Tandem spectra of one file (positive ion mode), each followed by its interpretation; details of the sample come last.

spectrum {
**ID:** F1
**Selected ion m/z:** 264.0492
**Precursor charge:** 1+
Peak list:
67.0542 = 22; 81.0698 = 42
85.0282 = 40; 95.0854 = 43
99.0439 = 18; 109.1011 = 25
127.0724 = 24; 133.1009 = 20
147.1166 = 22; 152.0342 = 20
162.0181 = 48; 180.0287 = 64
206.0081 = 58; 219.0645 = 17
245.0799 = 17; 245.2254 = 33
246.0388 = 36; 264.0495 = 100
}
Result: Best ion formula, uncertain: C12H10NO6+. RT 51 s.

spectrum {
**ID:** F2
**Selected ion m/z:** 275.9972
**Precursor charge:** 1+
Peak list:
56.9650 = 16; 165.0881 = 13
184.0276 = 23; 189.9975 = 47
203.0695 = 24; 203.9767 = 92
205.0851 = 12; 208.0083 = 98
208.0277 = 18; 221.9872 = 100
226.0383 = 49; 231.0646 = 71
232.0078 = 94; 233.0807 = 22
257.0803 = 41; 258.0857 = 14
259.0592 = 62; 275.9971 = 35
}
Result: Reads as calcium adduct ion (CaC8H12O6S+). RT 80 s.

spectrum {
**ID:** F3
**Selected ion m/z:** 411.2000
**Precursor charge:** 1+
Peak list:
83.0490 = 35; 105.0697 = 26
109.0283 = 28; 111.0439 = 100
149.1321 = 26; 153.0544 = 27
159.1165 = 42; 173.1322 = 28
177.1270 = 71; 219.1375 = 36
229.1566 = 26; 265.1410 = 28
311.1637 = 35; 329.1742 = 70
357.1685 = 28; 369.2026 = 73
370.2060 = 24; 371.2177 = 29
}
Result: Likely formula C21H30O8 ([M+H]+, ion C21H31O8+). RT 288 s.
Fragment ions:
83.0490 C5H7O+
105.0697 C8H9+
109.0283 C6H5O2+
111.0439 C6H7O2+
149.1321 C11H17+
153.0544 C8H9O3+
159.1165 C12H15+
173.1322 C13H17+
177.1270 C12H17O+
219.1375 C14H19O2+ (C7H12O6 lost)
311.1637 C20H23O3+ (CH8O5 lost)
329.1742 C20H25O4+ (CH6O4 lost)
357.1685 C21H25O5+ (3 H2O lost)

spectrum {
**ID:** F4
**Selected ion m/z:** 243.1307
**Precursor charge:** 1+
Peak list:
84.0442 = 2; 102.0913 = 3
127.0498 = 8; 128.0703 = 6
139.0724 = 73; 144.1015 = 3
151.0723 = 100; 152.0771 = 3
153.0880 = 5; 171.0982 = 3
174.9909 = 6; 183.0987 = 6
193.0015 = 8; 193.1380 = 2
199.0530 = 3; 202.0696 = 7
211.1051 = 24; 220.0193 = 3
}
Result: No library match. Formula: undetermined. Losses from the precursor: CH4O to 211.1051. RT 26 s.

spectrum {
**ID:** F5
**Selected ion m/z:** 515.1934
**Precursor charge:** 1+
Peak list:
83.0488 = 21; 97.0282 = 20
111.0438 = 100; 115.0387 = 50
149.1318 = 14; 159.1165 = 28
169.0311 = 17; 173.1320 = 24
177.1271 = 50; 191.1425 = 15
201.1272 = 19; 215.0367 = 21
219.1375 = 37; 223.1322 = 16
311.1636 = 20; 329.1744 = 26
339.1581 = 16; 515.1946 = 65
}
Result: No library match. Candidate ion formulas, none certain: C24H35O10S+ (96% of fragment height). If right, neutral C24H34O10S, [M+H]+. If C24H35O10S+: peaks explained: 339.1581 C21H23O4+, 329.1744 C20H25O4+, 311.1636 C20H23O3+, 223.1322 C13H19O3+, 219.1375 C14H19O2+, 215.0367 C9H11O4S+, 201.1272 C14H17O+, 191.1425 C13H19O+, 177.1271 C12H17O+, 173.1320 C13H17+, 169.0311 C8H9O2S+, 159.1165 C12H15+, 149.1318 C11H17+, 115.0387 C5H7O3+, 111.0438 C6H7O2+, 97.0282 C5H5O2+, 83.0488 C5H7O+. RT 193 s.

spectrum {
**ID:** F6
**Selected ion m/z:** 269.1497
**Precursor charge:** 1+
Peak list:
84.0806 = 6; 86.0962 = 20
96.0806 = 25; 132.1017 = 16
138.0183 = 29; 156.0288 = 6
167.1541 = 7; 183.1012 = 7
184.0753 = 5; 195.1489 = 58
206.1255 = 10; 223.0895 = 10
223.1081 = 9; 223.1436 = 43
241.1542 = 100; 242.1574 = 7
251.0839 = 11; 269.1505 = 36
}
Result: Likely formula C13H20N2O4 ([M+H]+, ion C13H21N2O4+). This scan alone may not settle the call. RT 239 s.
Possible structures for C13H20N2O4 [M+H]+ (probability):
Gramipiperazine B, CCC(C)C1NC(=O)C2CCCC(C(=O)O)N2C1=O 0.18
not listed 0.82
Fragment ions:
84.0806 C5H10N+ (C8H11NO4 lost)
86.0962 C5H12N+ (C8H9NO4 lost)
96.0806 C6H10N+ (C7H11NO4 lost)
132.1017 C6H14NO2+ (C7H7NO2 lost)
138.0183 C6H4NO3+ (C7H17NO lost)
156.0288 C6H6NO4+ (C7H15N lost)
167.1541 C10H19N2+ (C3H2O4 lost)
183.1012 C10H15O3+ (C3H6N2O lost)
184.0753 C12H10NO+ (CH11NO3 lost)
195.1489 C11H19N2O+ (C2H2O3 lost)
223.1081 C11H15N2O3+ (C2H6O lost)
223.1436 C12H19N2O2+ (CH2O2 lost)
241.1542 C12H21N2O3+ (CO lost)
269.1505 precursor

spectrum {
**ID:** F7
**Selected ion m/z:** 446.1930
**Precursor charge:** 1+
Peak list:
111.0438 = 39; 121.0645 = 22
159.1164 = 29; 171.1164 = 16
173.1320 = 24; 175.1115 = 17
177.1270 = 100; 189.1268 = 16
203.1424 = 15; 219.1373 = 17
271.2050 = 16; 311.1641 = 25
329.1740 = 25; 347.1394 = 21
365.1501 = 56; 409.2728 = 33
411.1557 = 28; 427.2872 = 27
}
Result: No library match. Candidate ion formulas, none certain: C20H33NO8P+ (89% of fragment height). Losses from the precursor: H2O + NH3 to 411.1557. Small ions: 173.1320 C13H17+, 171.1164 C13H15+, 159.1164 C12H15+, 121.0645 C8H9O+, 111.0438 C6H7O2+. RT 273 s.

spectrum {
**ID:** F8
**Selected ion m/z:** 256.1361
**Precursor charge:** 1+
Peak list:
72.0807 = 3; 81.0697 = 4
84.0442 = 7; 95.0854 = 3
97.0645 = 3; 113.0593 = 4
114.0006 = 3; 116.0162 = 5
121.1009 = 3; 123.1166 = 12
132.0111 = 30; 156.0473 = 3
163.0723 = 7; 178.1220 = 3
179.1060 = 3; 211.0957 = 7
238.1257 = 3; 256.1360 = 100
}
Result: Best ion formula, uncertain: C13H22NO2S+. RT 203 s.
Possible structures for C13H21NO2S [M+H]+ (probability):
CC1(C)CCC(CN2C(=O)CC(S)C2=O)CC1 0.13
not listed 0.87
Fragment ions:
72.0807 C4H10N+ (C9H12O2S lost)
81.0697 C6H9+ (C7H13NO2S lost)
84.0442 C4H6NO+ (C9H16OS lost)
95.0854 C7H11+ (C6H11NO2S lost)
97.0645 C6H9O+ (C7H13NOS lost)
113.0593 C6H9O2+ (C7H13NS lost)
114.0006 C4H4NOS+ (C9H18O lost)
116.0162 C4H6NOS+ (C9H16O lost)
123.1166 C9H15+ (C4H7NO2S lost)
132.0111 C4H6NO2S+ (C9H16 lost)
156.0473 C7H10NOS+ (C6H12O lost)
178.1220 C11H16NO+ (C2H6OS lost)
179.1060 C11H15O2+ (C2H7NS lost)
238.1257 C13H20NOS+ (H2O lost)
256.1360 precursor

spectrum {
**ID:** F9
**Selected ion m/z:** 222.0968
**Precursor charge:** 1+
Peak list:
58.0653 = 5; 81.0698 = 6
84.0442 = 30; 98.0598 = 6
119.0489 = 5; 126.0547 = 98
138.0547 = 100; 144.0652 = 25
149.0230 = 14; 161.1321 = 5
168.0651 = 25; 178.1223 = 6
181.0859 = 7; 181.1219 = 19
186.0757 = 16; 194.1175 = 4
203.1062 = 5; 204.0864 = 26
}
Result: [M+H]+ of C8H15NO6; probably N-acetylglucosamine, CC(=O)NC1C(O)OC(CO)C(O)C1O or a near isomer. RT 284 s.
Fragment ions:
58.0653 C3H8N+ (C5H8O6 lost)
81.0698 C6H9+ (C2H7NO6 lost)
84.0442 C4H6NO+ (C4H10O5 lost)
98.0598 C5H8NO+ (C3H8O5 lost)
126.0547 C6H8NO2+ (C2H8O4 lost)
138.0547 C7H8NO2+ (CH8O4 lost)
144.0652 C6H10NO3+ (C2H6O3 lost)
168.0651 C8H10NO3+ (3 H2O lost)
186.0757 C8H12NO4+ (2 H2O lost)
204.0864 C8H14NO5+ (H2O lost)

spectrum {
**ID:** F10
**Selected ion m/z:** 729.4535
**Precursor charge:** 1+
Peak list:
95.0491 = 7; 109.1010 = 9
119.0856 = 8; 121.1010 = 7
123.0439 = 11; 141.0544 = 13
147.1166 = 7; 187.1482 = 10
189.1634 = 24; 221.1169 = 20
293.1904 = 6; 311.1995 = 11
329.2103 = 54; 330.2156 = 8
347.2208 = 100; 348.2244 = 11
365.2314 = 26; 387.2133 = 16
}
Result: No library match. Candidate ion formulas, none certain: C40H66NaO10+ (96% of fragment height). Small ions: 147.1166 C11H15+, 141.0544 C7H9O3+, 123.0439 C7H7O2+, 119.0856 C9H11+, 109.1010 C8H13+, 95.0491 C6H7O+. RT 234 s.

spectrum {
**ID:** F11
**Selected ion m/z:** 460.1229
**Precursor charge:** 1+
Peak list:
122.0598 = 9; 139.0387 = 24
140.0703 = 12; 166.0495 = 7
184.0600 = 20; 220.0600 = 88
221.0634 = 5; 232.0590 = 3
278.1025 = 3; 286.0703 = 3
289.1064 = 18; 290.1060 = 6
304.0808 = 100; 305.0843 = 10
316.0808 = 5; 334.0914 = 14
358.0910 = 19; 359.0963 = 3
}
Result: Best ion formula, uncertain: C22H22NO10+. RT 209 s.
Fragment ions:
122.0598 C7H8NO+
139.0387 C7H7O3+
140.0703 C7H10NO2+
166.0495 C8H8NO3+
184.0600 C8H10NO4+
220.0600 C11H10NO4+
289.1064 C16H17O5+ (C6H5NO5 lost)
304.0808 C15H14NO6+ (C7H8O4 lost)
316.0808 C16H14NO6+ (C6H8O4 lost)
334.0914 C16H16NO7+ (C6H6O3 lost)
358.0910 C18H16NO7+ (C4H6O3 lost)

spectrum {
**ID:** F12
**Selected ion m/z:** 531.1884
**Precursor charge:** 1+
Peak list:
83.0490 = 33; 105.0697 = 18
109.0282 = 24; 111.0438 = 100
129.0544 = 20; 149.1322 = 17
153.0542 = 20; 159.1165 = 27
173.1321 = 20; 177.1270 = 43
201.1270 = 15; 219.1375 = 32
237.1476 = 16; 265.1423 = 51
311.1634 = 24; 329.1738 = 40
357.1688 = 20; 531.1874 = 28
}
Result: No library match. Candidate ion formulas, none certain: C24H37O9P2+ (100% of fragment height). Small ions: 173.1321 C13H17+, 159.1165 C12H15+, 153.0542 C8H9O3+, 149.1322 C11H17+, 129.0544 C6H9O3+, 111.0438 C6H7O2+, 109.0282 C6H5O2+, 105.0697 C8H9+, 83.0490 C5H7O+. RT 222 s.

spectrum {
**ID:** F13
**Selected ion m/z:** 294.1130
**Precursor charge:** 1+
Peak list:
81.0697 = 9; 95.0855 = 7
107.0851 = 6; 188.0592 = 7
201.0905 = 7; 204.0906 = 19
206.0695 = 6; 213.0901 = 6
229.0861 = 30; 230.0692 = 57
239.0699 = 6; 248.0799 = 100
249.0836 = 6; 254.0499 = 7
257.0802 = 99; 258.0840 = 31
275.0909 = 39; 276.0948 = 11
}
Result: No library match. Formula: undetermined. Small ions: 107.0851 C8H11+, 95.0855 C7H11+, 81.0697 C6H9+. RT 136 s.

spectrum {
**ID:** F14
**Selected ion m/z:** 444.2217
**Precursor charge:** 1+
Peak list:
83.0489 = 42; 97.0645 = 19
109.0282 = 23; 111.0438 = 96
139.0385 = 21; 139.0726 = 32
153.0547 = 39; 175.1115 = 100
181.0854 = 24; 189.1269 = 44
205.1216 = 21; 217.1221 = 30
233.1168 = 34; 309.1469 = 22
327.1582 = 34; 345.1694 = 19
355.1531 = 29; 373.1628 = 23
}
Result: Best ion formula, uncertain: C21H34NO9+. RT 181 s.
Fragment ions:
83.0489 C5H7O+
97.0645 C6H9O+
109.0282 C6H5O2+
111.0438 C6H7O2+
139.0385 C7H7O3+
153.0547 C8H9O3+
175.1115 C12H15O+
181.0854 C10H13O3+
189.1269 C13H17O+
205.1216 C13H17O2+
217.1221 C14H17O2+
233.1168 C14H17O3+
309.1469 C20H21O3+ (CH13NO6 lost)
327.1582 C20H23O4+ (CH11NO5 lost)
345.1694 C20H25O5+ (CH9NO4 lost)
355.1531 C21H23O5+ (H11NO4 lost)
373.1628 C21H25O6+ (H9NO3 lost)

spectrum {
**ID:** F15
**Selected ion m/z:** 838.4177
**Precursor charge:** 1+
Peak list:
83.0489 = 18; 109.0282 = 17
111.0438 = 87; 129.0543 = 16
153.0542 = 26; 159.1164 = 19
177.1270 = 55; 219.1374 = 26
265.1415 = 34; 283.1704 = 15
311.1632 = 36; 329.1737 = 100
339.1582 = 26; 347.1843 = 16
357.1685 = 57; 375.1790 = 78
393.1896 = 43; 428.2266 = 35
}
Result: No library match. Formula: undetermined. Small ions: 159.1164 C12H15+, 153.0542 C8H9O3+, 129.0543 C6H9O3+, 111.0438 C6H7O2+, 109.0282 C6H5O2+, 83.0489 C5H7O+. RT 229 s.

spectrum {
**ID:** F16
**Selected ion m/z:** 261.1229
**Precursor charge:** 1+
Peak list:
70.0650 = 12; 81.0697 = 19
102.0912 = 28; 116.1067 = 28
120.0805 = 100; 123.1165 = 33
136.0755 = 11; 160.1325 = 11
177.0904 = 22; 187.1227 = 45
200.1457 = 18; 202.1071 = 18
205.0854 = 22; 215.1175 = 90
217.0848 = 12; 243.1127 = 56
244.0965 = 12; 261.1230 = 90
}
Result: Tentatively cyclo(-L-Phe-D-6-Hyp), O=C1C(Cc2ccccc2)N=C(O)C2(O)CCCN12 or a related isomer (C14H16N2O3, [M+H]+). Likely class: Carboxylic acids and derivatives. RT 181 s.
Possible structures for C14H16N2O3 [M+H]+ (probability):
cyclo(-L-Phe-D-6-Hyp), O=C1C(Cc2ccccc2)N=C(O)C2(O)CCCN12 0.48
3S-hydroxylcyclo(S-Pro-S-Phe), O=C1NC(Cc2ccccc2)C(=O)N2C(O)CCC12 0.20
cyclo(Phe-4-Hyp), O=C1C(Cc2ccccc2)N=C(O)C2CC(O)CN12 0.11
Penicillatide B, O=C1NC(O)(Cc2ccccc2)C(=O)N2CCCC12 0.05
not listed 0.16
Fragment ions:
70.0650 C4H8N+ (C10H9NO3 lost)
81.0697 C6H9+ (C8H8N2O3 lost)
102.0912 C5H12NO+ (C9H5NO2 lost)
120.0805 C8H10N+ (C6H7NO3 lost)
136.0755 C8H10NO+ (C6H7NO2 lost)
177.0904 C11H13O2+ (C3H4N2O lost)
187.1227 C12H15N2+ (C2H2O3 lost)
205.0854 C12H13O3+ (C2H4N2 lost)
215.1175 C13H15N2O+ (CH2O2 lost)
217.0848 C13H13O3+ (CH4N2 lost)
243.1127 C14H15N2O2+ (H2O lost)
244.0965 C14H14NO3+ (NH3 lost)
261.1230 precursor

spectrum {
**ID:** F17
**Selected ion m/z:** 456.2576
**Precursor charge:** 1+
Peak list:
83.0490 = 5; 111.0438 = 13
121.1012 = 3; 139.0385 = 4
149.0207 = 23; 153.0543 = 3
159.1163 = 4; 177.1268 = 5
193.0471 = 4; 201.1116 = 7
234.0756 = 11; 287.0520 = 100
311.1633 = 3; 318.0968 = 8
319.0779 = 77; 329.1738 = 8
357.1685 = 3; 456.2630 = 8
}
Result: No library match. Formula: undetermined. Small ions: 111.0438 C6H7O2+, 83.0490 C5H7O+. RT 230 s.

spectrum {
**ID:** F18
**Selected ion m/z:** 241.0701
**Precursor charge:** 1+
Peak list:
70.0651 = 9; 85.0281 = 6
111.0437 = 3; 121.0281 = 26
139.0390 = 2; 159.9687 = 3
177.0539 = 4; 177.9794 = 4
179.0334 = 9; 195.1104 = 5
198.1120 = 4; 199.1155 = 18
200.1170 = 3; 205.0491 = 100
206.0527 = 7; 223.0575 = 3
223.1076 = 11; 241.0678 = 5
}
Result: Likely formula C11H12O6 ([M+H]+, ion C11H13O6+). RT 39 s.
Fragment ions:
85.0281 C4H5O2+ (C7H8O4 lost)
121.0281 C7H5O2+ (C4H8O4 lost)
177.0539 C10H9O3+ (CH2O2 + H2O lost)
179.0334 C9H7O4+ (C2H6O2 lost)
205.0491 C11H9O4+ (2 H2O lost)
241.0678 precursor

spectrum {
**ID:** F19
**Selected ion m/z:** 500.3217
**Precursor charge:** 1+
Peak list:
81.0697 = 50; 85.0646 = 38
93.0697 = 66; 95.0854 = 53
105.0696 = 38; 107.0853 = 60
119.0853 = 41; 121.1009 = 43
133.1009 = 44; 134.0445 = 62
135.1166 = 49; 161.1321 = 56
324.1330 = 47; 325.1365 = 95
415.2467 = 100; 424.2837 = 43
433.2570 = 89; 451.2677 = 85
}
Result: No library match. Formula: undetermined. Small ions: 161.1321 C12H17+, 135.1166 C10H15+, 119.0853 C9H11+, 107.0853 C8H11+, 105.0696 C8H9+, 95.0854 C7H11+, 93.0697 C7H9+, 85.0646 C5H9O+, 81.0697 C6H9+. RT 289 s.

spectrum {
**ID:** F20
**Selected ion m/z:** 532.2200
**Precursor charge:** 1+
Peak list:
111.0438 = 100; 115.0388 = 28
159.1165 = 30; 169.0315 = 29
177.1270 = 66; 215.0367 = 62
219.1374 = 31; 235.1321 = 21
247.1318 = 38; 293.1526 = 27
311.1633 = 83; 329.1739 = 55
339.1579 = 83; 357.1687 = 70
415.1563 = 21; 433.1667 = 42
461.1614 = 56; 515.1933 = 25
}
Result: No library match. Formula: undetermined. Losses from the precursor: NH3 to 515.1933. Small ions: 159.1165 C12H15+, 115.0388 C5H7O3+, 111.0438 C6H7O2+. RT 235 s.

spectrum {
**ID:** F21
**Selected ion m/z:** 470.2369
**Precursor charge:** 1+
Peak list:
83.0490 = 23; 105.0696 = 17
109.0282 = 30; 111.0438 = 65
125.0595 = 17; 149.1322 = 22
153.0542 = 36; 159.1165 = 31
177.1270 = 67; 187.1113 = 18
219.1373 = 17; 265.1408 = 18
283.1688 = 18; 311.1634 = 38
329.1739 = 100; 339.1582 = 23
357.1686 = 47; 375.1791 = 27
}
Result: Best ion formula, uncertain: C23H36NO9+. RT 230 s.
Fragment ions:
83.0490 C5H7O+
105.0696 C8H9+
109.0282 C6H5O2+
111.0438 C6H7O2+
125.0595 C7H9O2+
149.1322 C11H17+
153.0542 C8H9O3+
159.1165 C12H15+
177.1270 C12H17O+
187.1113 C13H15O+
219.1373 C14H19O2+
311.1634 C20H23O3+ (C3H13NO6 lost)
329.1739 C20H25O4+ (C3H11NO5 lost)
339.1582 C21H23O4+ (C2H13NO5 lost)
357.1686 C21H25O5+ (C2H11NO4 lost)
375.1791 C21H27O6+ (C2H9NO3 lost)

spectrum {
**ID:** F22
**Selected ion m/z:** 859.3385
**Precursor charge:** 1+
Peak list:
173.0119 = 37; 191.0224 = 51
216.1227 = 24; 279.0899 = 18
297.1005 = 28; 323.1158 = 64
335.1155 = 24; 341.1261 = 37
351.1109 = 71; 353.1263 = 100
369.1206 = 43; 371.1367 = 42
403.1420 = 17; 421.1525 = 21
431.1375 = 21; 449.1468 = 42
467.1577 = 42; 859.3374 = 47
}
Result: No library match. Formula: undetermined. RT 231 s.

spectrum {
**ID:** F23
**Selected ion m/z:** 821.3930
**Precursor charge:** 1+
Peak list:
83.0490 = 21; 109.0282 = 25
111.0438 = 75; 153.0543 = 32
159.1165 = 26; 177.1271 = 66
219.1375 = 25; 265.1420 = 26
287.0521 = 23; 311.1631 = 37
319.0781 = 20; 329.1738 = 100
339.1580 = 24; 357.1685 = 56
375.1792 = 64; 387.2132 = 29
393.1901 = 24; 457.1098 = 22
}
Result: Best ion formula, uncertain: C42H61O16+. RT 231 s.
Fragment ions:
83.0490 C5H7O+
109.0282 C6H5O2+
111.0438 C6H7O2+
153.0543 C8H9O3+
159.1165 C12H15+
177.1271 C12H17O+
219.1375 C14H19O2+
265.1420 C15H21O4+
311.1631 C20H23O3+
329.1738 C20H25O4+
339.1580 C21H23O4+
357.1685 C21H25O5+
375.1792 C21H27O6+
393.1901 C21H29O7+

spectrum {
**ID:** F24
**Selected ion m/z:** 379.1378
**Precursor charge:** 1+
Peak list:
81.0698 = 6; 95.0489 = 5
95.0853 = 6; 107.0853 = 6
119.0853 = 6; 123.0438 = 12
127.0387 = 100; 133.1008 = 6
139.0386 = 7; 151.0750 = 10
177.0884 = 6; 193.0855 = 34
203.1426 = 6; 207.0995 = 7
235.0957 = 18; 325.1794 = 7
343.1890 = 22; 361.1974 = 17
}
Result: Best ion formula, uncertain: C19H23O8+. RT 271 s.
Fragment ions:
81.0698 C6H9+
95.0489 C6H7O+
95.0853 C7H11+
107.0853 C8H11+
119.0853 C9H11+
123.0438 C7H7O2+
127.0387 C6H7O3+
139.0386 C7H7O3+
151.0750 C9H11O2+
193.0855 C11H13O3+ (C8H10O5 lost)
203.1426 C14H19O+ (C5H4O7 lost)
235.0957 C13H15O4+ (C6H8O4 lost)

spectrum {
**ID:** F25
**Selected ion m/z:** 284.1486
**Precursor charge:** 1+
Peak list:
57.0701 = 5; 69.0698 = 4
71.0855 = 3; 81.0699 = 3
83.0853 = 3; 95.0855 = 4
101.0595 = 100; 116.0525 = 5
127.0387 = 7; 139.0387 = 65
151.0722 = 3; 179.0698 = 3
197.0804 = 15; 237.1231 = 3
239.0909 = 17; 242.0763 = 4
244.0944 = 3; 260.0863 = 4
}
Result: Likely formula C14H18O5 ([M+NH4]+, ion C14H22NO5+). RT 158 s.
Fragment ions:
57.0701 C4H9+
69.0698 C5H9+
95.0855 C7H11+ (C7H11NO5 lost)
101.0595 C5H9O2+ (C9H13NO3 lost)
127.0387 C6H7O3+ (C8H15NO2 lost)
139.0387 C7H7O3+ (C7H15NO2 lost)
197.0804 C10H13O4+ (C4H9NO lost)
239.0909 C12H15O5+ (C2H7N lost)

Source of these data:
Organism: Alternaria
Acquired on: Q Exactive
Preparation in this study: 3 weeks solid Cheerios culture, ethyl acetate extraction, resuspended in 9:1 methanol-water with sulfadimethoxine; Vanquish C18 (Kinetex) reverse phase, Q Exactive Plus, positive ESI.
Material: fungal culture extract
Time: 3 weeks
Method: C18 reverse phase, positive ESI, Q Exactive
Extract: ethyl acetate
Project: Chemical and Genetic Fungal Diversity
